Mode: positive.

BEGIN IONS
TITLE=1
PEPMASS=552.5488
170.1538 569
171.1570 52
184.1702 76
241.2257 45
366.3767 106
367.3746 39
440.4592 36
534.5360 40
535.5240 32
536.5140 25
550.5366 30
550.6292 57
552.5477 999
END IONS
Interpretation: C34H70N3O2+; most likely C34H69N3O2 as [M+H]+. No structure assigned. Estimated probability 0.79. RT = 9.4 min.
Peak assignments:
- m/z 170.1538 C10H20NO+
- m/z 184.1702 C11H22NO+
- m/z 534.5360 C34H68N3O+
- m/z 536.5140 C33H66N3O2+
- m/z 552.5477 C34H70N3O2+ (precursor)
Chance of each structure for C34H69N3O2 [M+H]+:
- CCCCCCCCCCCCCCCCCCCC(=O)NCCCCNCCCNC(=O)CCCCCC (in silico): 0.12
- not listed: 0.88

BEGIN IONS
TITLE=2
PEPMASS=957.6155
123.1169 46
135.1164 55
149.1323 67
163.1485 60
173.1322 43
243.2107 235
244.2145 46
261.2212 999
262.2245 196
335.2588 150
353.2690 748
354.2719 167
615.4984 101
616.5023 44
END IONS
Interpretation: Small ions: 163.1485 C12H19+, 149.1323 C11H17+, 135.1164 C10H15+. RT = 9.6 min

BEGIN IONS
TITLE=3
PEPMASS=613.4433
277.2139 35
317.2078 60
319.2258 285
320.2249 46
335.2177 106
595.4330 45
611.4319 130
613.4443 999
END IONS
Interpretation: C36H62NaO6+; most likely C36H62O6 as [M+Na]+. No structure assigned. This scan alone may not settle the call. Estimated probability 0.71. RT = 9.3 min.
Peak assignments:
- m/z 277.2139 C16H30NaO2+
- m/z 317.2078 C18H30NaO3+
- m/z 319.2258 C20H31O3+
- m/z 595.4330 C36H60NaO5+
- m/z 613.4443 C36H62NaO6+ (precursor)

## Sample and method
Source given for the study: food metagenome
Acquired on: maXis
Study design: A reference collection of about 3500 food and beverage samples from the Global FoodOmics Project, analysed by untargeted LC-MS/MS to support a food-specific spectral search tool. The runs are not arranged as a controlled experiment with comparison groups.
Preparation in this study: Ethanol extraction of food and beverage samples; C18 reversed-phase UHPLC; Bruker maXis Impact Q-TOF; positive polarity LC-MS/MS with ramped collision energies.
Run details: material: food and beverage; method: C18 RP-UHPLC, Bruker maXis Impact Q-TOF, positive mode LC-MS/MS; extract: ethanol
Title: Global Foodomics dataset 3500
